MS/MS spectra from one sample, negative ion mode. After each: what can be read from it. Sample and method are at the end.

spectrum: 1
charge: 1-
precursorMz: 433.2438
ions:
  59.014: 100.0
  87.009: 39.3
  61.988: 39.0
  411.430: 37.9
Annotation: Best ion formula, uncertain: C21H37O9-. The spectrum may be mixed. RT 28.2 min. CE 30.
Fragment ions: 59.014 C2H3O2-; 87.009 C3H3O3-

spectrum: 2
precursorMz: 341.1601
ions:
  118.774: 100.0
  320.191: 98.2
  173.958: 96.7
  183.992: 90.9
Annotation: Best ion formula, uncertain: C17H25O7-. This scan alone may not settle the call. Much of the strong signal is not assigned to this ion. The spectrum may be mixed. RT 28.2 min. CE 30.

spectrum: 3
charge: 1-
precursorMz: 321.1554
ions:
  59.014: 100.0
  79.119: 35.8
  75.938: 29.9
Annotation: Best ion formula, uncertain: C14H25O8-. This scan alone may not settle the call. RT 28.2 min. CE 30.
Fragment ions: 59.014 C2H3O2-

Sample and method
Species: Caenorhabditis elegans
Acquired on: Thermo Orbitrap ID-X Tribrid
Study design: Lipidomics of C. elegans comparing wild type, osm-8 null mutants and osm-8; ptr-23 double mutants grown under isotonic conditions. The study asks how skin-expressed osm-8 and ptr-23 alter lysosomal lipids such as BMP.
This injection: material: whole worms (day 1 adults); time: day 1 adult; method: negative mode lipidomics, C18; genotype: wild type; medium: NGM plates with OP50, 51 mM NaCl
Project: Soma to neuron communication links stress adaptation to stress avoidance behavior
